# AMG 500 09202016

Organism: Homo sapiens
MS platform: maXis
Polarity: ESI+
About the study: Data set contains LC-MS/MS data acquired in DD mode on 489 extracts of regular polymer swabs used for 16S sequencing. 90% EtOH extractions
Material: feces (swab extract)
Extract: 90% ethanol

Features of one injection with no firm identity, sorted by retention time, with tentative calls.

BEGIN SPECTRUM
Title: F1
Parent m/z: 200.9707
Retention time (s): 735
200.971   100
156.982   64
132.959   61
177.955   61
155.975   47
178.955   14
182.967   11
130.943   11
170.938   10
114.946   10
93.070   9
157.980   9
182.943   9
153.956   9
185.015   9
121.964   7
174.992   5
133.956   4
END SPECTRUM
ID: Reads as inorganic or metal-containing ion.

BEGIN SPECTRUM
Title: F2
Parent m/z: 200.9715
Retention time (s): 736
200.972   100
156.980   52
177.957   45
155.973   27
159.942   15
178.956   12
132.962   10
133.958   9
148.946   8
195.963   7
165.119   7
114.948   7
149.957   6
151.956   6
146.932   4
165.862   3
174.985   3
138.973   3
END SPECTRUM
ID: Reads as inorganic or metal-containing ion.

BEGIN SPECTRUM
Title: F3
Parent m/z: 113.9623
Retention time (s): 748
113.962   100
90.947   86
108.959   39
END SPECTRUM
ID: Probably not a sample metabolite as such: iron adduct ion, FeC2H4NO+. A better scan would help confirm this.

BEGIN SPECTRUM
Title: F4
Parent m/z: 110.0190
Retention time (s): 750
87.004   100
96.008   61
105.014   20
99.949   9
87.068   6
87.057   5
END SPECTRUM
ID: Probably not a sample metabolite as such: magnesium adduct ion, MgC2H4N3O+. A better scan would help confirm this.

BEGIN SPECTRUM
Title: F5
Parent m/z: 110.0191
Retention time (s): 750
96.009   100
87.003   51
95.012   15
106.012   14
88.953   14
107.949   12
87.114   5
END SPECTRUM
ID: Probably not a sample metabolite as such: magnesium adduct ion, MgC2H4N3O+. A better scan would help confirm this.

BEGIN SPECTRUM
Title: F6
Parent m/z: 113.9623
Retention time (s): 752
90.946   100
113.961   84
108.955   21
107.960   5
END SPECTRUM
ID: Probably not a sample metabolite as such: iron adduct ion, FeC2H4NO+. A better scan would help confirm this.

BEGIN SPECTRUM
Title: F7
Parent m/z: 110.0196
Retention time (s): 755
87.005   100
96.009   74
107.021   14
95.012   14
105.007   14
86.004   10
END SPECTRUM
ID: Probably not a sample metabolite as such: magnesium adduct ion, MgC2H4N3O+.

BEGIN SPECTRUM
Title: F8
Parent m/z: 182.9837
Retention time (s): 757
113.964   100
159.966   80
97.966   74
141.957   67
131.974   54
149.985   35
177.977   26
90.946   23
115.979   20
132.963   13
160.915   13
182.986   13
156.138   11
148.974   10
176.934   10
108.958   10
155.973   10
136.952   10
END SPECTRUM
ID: Reads as inorganic or metal-containing ion.

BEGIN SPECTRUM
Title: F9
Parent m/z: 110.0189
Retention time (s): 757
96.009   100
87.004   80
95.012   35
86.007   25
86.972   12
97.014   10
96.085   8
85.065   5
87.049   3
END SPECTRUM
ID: Probably not a sample metabolite as such: magnesium adduct ion, MgC2H4N3O+. A better scan would help confirm this.

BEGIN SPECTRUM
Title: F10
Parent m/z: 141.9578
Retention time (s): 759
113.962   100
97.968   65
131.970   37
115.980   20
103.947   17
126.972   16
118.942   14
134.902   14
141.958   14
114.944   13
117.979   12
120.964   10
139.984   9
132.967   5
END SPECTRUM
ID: Reads as inorganic or metal-containing ion.

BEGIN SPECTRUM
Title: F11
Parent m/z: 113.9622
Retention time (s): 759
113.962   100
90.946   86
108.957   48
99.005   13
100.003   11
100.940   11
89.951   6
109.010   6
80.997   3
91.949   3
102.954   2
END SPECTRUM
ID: Reads as inorganic or metal-containing ion.

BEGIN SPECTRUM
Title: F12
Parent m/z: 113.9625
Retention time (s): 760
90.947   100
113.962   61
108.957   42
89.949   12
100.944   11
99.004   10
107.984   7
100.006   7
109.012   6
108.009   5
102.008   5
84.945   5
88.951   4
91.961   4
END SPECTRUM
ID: Reads as inorganic or metal-containing ion.

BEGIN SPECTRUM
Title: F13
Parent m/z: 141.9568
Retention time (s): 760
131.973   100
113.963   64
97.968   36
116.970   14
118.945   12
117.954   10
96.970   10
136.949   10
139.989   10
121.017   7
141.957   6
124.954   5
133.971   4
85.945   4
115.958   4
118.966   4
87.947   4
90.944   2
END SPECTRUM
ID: Reads as inorganic or metal-containing ion.

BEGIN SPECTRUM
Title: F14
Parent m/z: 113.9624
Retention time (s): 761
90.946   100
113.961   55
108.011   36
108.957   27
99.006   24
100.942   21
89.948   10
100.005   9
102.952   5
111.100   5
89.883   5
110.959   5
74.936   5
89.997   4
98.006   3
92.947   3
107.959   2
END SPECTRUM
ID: Reads as inorganic or metal-containing ion.

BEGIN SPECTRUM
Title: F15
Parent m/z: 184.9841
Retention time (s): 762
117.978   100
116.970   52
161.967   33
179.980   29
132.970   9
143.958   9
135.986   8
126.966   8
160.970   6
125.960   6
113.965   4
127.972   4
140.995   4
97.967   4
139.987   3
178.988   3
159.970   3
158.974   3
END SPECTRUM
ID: Reads as inorganic or metal-containing ion.

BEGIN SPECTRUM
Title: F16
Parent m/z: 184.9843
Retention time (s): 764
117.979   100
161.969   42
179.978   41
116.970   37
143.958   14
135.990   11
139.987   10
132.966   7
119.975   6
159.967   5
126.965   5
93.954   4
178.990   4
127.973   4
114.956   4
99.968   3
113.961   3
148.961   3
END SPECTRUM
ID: Reads as inorganic or metal-containing ion.

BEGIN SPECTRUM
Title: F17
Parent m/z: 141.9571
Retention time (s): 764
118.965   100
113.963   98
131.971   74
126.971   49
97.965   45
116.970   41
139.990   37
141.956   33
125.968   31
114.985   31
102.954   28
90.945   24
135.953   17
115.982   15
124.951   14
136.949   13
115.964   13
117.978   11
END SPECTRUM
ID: Reads as inorganic or metal-containing ion.

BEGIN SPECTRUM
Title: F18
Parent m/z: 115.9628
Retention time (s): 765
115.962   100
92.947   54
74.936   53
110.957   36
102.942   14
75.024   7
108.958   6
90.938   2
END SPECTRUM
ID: Reads as inorganic or metal-containing ion.

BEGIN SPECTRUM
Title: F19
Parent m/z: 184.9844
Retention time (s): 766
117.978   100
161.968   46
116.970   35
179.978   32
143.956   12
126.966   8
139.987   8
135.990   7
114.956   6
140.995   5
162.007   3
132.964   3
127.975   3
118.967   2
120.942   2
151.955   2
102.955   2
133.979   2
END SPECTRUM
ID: Reads as inorganic or metal-containing ion.

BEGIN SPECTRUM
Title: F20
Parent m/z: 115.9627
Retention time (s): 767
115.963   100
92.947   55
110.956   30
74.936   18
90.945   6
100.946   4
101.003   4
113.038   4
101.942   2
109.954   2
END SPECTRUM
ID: Reads as inorganic or metal-containing ion. A better scan would help confirm this.

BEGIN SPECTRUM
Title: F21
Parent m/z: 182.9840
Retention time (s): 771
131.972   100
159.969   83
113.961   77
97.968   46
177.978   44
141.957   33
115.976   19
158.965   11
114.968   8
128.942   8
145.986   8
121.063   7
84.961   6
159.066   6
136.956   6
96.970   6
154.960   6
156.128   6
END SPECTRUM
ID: Reads as inorganic or metal-containing ion.

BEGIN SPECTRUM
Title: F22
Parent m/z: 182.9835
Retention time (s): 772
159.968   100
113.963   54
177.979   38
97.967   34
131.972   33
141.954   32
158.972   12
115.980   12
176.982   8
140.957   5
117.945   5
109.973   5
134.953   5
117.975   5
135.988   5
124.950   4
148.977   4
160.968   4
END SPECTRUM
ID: Reads as inorganic or metal-containing ion.

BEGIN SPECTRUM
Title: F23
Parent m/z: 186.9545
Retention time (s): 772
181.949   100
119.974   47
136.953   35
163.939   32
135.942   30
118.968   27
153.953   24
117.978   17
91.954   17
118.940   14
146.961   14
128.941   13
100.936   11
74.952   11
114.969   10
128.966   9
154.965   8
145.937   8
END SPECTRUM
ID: Reads as inorganic or metal-containing ion.

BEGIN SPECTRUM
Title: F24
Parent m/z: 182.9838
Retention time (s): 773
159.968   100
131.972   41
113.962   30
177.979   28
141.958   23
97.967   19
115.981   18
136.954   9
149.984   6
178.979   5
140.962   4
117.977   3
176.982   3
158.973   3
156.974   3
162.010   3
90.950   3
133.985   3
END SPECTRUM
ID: Reads as inorganic or metal-containing ion.

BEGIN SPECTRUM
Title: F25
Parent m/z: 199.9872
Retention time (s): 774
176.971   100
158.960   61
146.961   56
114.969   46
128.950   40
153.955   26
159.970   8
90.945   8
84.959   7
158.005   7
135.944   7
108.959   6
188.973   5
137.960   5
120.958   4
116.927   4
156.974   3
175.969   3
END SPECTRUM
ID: Reads as inorganic or metal-containing ion.
